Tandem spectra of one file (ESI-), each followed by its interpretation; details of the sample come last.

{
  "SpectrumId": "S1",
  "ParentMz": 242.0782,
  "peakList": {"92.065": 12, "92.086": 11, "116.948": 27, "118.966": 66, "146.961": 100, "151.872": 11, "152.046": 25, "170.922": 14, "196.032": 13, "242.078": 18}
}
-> The ion is C9H12N3O5-. A better scan would help confirm this. Much of the strong signal is not assigned to this ion. Retention 2.4 min. CE 40.

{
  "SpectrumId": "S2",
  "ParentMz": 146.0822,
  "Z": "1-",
  "peakList": {"57.034": [52, "C3H5O- (loss of C3H7NO2)"], "74.961": 12, "82.029": [10, "C4H4NO- (loss of C2H8O2)"], "88.988": 12, "89.024": [100, "C3H5O3- (loss of C3H7N)"], "100.041": [13, "C4H6NO2- (loss of C2H6O)"], "126.056": 36, "128.035": 13, "128.072": [13, "C6H10NO2- (loss of H2O)"], "146.083": [85, "C6H12NO3- precursor"]}
}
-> C6H12NO3-; most likely C6H13NO3 as [M-H]-. No structure assigned. (p = 0.78). Retention 1.2 min. CE 40.
Structure candidates for C6H13NO3 [M-H]-, most likely first: Deoxyfuconojirimycin, CC1NCC(O)C(O)C1O: 10%; not listed: 90%

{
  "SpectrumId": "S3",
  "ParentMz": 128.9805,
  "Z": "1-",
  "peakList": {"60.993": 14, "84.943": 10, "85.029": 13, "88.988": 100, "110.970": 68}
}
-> Precursor loses H2O to 110.970. Formula: undetermined. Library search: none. The spectrum may be mixed. Retention 2.6 min. CE 40.

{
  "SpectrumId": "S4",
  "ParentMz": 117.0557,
  "peakList": {"59.013": [5, "C2H3O2- (loss of C3H6O)"], "60.992": [31, "CHO3- (loss of C4H8)"], "71.050": [100, "C4H7O- (loss of CH2O2)"], "72.009": 5, "72.993": 3, "73.029": [16, "C3H5O2- (loss of C2H4O)"], "74.024": 18, "90.104": 3, "92.083": 5, "117.056": [57, "C5H9O3- precursor"]}
}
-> The ion is C5H9O3-. A better scan would help confirm this. (p = 0.98) The spectrum may be mixed. Retention 6.3 min. CE 40.

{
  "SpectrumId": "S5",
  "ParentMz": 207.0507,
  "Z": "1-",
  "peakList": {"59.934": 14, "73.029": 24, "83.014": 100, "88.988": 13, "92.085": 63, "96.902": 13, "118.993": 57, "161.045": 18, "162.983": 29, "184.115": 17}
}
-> The ion is C7H11O7-. Much of the strong signal is not assigned to this ion. Retention 5.7 min. CE 40.

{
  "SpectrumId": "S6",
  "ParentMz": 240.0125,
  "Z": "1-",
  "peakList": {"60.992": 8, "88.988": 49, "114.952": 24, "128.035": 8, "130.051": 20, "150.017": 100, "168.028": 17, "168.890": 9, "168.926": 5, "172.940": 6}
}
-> Formula: undetermined. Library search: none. Retention 1.9 min. CE 40.

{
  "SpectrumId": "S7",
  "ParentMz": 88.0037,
  "peakList": {"55.726": 4, "57.187": 4, "60.992": [100, "CHO3- (loss of HCN)"], "62.085": 4, "75.922": 4}
}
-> Best ion formula, uncertain: C2H2NO3-. (p = 0.54). Retention 6.0 min. CE 40.
Structure candidates for C2H3NO3 [M-H]-, most likely first: Oxamic acid, NC(=O)C(=O)O: 41%; not listed: 59%

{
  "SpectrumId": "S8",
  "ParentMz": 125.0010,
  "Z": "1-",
  "peakList": {"78.919": 4, "89.024": [100, "C3H5O3- (loss of HCl)"], "92.082": 4, "96.960": 8}
}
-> The ion is C3H6ClO3-. (p = 1.00). Retention 1.3 min. CE 40.
Structure candidates, most likely first: Lactic acid, CC(O)C(=O)O as [M+Cl]-: 30%; Dihydroxyacetone, O=C(CO)CO as [M+Cl]-: 4%; 1-chloropropane-1,1,2-triol, CC(O)C(O)(O)Cl as [M-H]-: 3%; not listed: 63%

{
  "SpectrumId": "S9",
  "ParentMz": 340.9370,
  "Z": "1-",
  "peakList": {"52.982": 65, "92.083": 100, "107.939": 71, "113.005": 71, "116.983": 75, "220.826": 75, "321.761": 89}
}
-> Reads as inorganic or metal-containing ion. (p = 0.65). Retention 5.8 min. CE 40.

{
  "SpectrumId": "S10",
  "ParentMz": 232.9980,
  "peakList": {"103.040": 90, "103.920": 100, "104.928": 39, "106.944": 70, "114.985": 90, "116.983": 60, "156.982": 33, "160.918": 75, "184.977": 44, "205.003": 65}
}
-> Reads as inorganic or metal-containing ion. (p = 0.80) The spectrum may be mixed. Retention 2.3 min. CE 40.

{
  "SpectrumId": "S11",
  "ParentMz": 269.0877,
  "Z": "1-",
  "peakList": {"88.987": [46, "C2HO4- (loss of C7H16O5)"], "89.024": [100, "C3H5O3- (loss of C6H12O6)"], "92.928": 8, "110.970": 43, "114.952": 8}
}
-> The ion is C9H17O9-. A better scan would help confirm this. (p = 0.97). Retention 1.3 min. CE 40.

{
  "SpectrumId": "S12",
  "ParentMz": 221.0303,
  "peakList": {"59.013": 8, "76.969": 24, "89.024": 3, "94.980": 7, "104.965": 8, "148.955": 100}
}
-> Reads as inorganic or metal-containing ion. (p = 0.65) The spectrum may be mixed. Retention 1.4 min. CE 40.

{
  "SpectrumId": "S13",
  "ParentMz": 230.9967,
  "peakList": {"93.035": [7, "C6H5O- (loss of C2H2O5S)"], "107.050": [19, "C7H7O- (loss of CO5S)"], "123.045": [15, "C7H7O2- (loss of CO4S)"], "133.029": [5, "C8H5O2- (loss of H2O4S)"], "151.040": [100, "C8H7O3- (loss of SO3)"], "230.997": [7, "C8H7O6S- precursor"]}
}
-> Tentatively 2-[4-(sulfooxy)phenyl]acetic acid, O=C(O)Cc1ccc(OS(=O)(=O)O)cc1 or a related isomer (C8H8O6S, [M-H]-). Likely class: Organic sulfuric acids and derivatives. (p = 0.52). Retention 2.6 min. CE 40.
Structure candidates for C8H8O6S [M-H]-, most likely first: 2-[4-(sulfooxy)phenyl]acetic acid, O=C(O)Cc1ccc(OS(=O)(=O)O)cc1: 40%; 2-Hydroxyphenylacetic acid sulfate, O=C(O)Cc1ccccc1OS(=O)(=O)O: 3%; not listed: 57%

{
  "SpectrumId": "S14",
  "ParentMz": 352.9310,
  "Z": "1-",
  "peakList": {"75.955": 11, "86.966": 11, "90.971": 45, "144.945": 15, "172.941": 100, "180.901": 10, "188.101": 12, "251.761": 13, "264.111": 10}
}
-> Reads as inorganic or metal-containing ion. (p = 0.80). Retention 4.7 min. CE 40.

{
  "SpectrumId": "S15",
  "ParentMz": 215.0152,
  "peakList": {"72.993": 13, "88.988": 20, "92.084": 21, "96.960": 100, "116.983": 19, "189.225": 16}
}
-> Reads as inorganic or metal-containing ion. (p = 0.65) The spectrum may be mixed. Retention 1.1 min. CE 40.

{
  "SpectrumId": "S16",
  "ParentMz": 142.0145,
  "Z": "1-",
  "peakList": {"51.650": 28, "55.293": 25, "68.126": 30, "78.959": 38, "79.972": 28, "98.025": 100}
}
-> The ion is C5H4NO4-. Much of the strong signal is not assigned to this ion. Retention 6.0 min. CE 40.

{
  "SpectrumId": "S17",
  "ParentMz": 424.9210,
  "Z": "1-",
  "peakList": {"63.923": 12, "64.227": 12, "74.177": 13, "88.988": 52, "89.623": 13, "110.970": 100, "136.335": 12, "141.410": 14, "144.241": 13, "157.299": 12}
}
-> Reads as inorganic or metal-containing ion. (p = 0.80). Retention 5.3 min. CE 40.

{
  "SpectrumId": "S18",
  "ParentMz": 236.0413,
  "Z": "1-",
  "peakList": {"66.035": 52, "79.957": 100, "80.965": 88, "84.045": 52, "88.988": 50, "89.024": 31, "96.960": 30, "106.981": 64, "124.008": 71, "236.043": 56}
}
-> Candidate ion formulas, none certain: C8H14NO3S2- (score 0.08, explains 61%). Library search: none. The spectrum may be mixed. Retention 1.2 min. CE 40.

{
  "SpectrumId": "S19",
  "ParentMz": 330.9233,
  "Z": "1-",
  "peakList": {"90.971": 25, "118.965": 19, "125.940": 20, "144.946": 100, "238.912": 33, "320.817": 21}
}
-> Reads as inorganic or metal-containing ion. (p = 0.65). Retention 5.1 min. CE 40.

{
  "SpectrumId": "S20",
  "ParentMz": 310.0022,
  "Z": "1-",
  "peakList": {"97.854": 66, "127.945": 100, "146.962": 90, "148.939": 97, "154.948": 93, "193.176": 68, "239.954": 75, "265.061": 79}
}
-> Reads as inorganic or metal-containing ion. (p = 0.65). Retention 6.3 min. CE 40.

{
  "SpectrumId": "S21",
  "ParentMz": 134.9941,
  "peakList": {"60.993": [9, "CHO3- (loss of C2H2O3)"], "63.005": 41, "75.008": 22, "92.084": 26, "116.983": [100, "C3HO5- (loss of H2O)"], "119.050": 27, "134.991": 6}
}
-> Best ion formula, uncertain: C3H3O6-. (p = 0.51). Retention 3.4 min. CE 40.

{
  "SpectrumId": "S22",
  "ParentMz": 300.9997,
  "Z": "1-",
  "peakList": {"79.957": 4, "107.050": [16, "C7H7O- (loss of C2H3NaO7S)"], "135.045": [100, "C8H7O2- (loss of CH3NaO6S)"], "156.944": 4, "233.013": [48, "C8H9O6S- (loss of CHNaO2)"]}
}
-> C9H10NaO8S-; most likely C8H10O6S as [M-H+HCOONa]-. No structure assigned. Likely class: Organic sulfuric acids and derivatives. This ion alone may not settle the call. (p = 0.87). Retention 2.6 min. CE 40.

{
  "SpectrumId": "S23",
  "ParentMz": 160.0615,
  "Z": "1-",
  "peakList": {"70.029": [7, "C3H4NO- (loss of C3H6O3)"], "72.045": [6, "C3H6NO- (loss of C3H4O3)"], "73.029": [10, "C3H5O2- (loss of C3H5NO2)"], "74.024": [100, "C2H4NO2- glycinate"], "83.013": [12, "C4H3O2- (loss of C2H7NO2)"], "98.025": [37, "C4H4NO2- (loss of C2H6O2)"], "98.061": [7, "C5H8NO- (loss of CH2O3)"], "103.920": 5, "116.035": [17, "C4H6NO3- (loss of C2H4O)"]}
}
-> [M-H]- of C6H11NO4, probably N-acetyl-threonine, CC(=O)NC(C(=O)O)C(C)O. Likely class: Carboxylic acids and derivatives. (p = 0.74). Retention 1.7 min. CE 40.
Structure candidates for C6H11NO4 [M-H]-, most likely first: N-acetyl-threonine, CC(=O)NC(C(=O)O)C(C)O: 74%; not listed: 26%

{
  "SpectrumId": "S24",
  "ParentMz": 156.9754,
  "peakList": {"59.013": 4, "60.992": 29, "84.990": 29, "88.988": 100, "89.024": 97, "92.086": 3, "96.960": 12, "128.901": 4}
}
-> Likely magnesium adduct ion: MgC5H2O3Na-. (p = 0.51). Retention 1.2 min. CE 40.

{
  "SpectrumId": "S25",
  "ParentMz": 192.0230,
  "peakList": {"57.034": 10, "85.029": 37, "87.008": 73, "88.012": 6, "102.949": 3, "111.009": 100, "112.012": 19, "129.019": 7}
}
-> [M-H]- of C6H8O7, probably Citric acid, O=C(O)CC(O)(CC(=O)O)C(=O)O. Likely class: Carboxylic acids and derivatives. The selected precursor is its M+1 isotope peak. (p = 0.88). Retention 1.9 min. CE 40.

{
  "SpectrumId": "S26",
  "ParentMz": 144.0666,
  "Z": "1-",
  "peakList": {"58.029": [41, "C2H4NO- (loss of C4H6O2)"], "87.925": 16, "92.083": 47, "100.077": [87, "C5H10NO- (loss of CO2)"], "102.056": [100, "C4H8NO2- (loss of C2H2O)"], "103.920": 17, "126.057": [14, "C6H8NO2- (loss of H2O)"], "144.067": [41, "C6H10NO3- precursor"]}
}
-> [M-H]- of C6H11NO3, probably 4-acetamidobutanoate, CC(=O)NCCCC(=O)O. Likely class: Carboxylic acids and derivatives. (p = 0.86). Retention 3.5 min. CE 40.
Structure candidates for C6H11NO3 [M-H]-, most likely first: 4-acetamidobutanoate, CC(=O)NCCCC(=O)O: 86%; not listed: 14%

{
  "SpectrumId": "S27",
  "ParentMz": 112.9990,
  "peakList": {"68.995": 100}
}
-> Best ion formula, uncertain: C3HN2O3-. A better scan would help confirm this. Much of the strong signal is not assigned to this ion. The spectrum may be mixed. Retention 4.6 min. CE 40.

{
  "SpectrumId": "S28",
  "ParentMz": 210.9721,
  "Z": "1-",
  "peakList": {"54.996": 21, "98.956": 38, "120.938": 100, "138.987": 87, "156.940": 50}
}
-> Reads as inorganic or metal-containing ion. (p = 0.65) The spectrum may be mixed. Retention 1.4 min. CE 40.

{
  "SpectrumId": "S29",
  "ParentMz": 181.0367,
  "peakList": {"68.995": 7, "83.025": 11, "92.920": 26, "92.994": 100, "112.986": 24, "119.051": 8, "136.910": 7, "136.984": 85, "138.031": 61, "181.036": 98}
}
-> Best ion formula, uncertain: C6H5N4O3-. This ion alone may not settle the call. Much of the strong signal is not assigned to this ion. The spectrum may be mixed. Retention 6.2 min. CE 40.

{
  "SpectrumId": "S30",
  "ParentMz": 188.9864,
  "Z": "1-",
  "peakList": {"72.993": [8, "C2HO3- (loss of C4H4O2S)"], "87.925": 7, "88.988": [7, "C2HO4- (loss of C4H4OS)"], "90.949": 9, "92.084": 9, "103.920": 5, "106.943": 6, "109.030": [100, "C6H5O2- (loss of SO3)"], "144.923": 24, "188.987": [27, "C6H5O5S- precursor"]}
}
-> Best ion formula, uncertain: C6H5O5S-. This ion alone may not settle the call. (p = 0.79). Retention 6.3 min. CE 40.

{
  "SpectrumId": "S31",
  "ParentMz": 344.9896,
  "peakList": {"79.957": 14, "93.034": [24, "C6H5O-"], "107.050": [12, "C7H7O-"], "121.030": 19, "135.045": [100, "C8H7O2-"], "160.919": 19, "172.992": [62, "C6H5O4S- (loss of C4H3F3O4)"], "200.987": [15, "C4H6FO6S- (loss of C6H2F2O2)"], "233.013": 42, "254.994": 16}
}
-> Tentatively 2-[4-(sulfooxy)phenyl]acetic acid, O=C(O)Cc1ccc(OS(=O)(=O)O)cc1 (C8H8O6S, [M+CF3COO]-). Likely class: Organic sulfuric acids and derivatives. This ion alone may not settle the call. (p = 0.66). Retention 2.6 min. CE 40.

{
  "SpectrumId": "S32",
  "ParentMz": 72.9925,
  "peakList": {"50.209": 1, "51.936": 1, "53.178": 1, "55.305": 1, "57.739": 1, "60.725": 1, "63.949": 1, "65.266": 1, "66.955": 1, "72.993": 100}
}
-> Reads as inorganic or metal-containing ion. (p = 0.65). Retention 3.5 min. CE 40.

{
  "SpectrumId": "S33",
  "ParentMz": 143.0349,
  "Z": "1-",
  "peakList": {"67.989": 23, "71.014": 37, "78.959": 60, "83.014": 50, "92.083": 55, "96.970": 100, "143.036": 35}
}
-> The ion is C6H7O4-. Much of the strong signal is not assigned to this ion. Retention 3.2 min. CE 40.

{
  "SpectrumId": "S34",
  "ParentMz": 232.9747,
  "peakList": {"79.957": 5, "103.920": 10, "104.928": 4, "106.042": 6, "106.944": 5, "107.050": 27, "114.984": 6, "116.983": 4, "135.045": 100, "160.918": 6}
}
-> Reads as inorganic or metal-containing ion. A better scan would help confirm this. (p = 0.78) The spectrum may be mixed. Retention 2.8 min. CE 40.

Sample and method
Organism: Canis lupus familiaris
Mass spectrometer: Thermo Q Exactive Orbitrap
Material: serum
Sample: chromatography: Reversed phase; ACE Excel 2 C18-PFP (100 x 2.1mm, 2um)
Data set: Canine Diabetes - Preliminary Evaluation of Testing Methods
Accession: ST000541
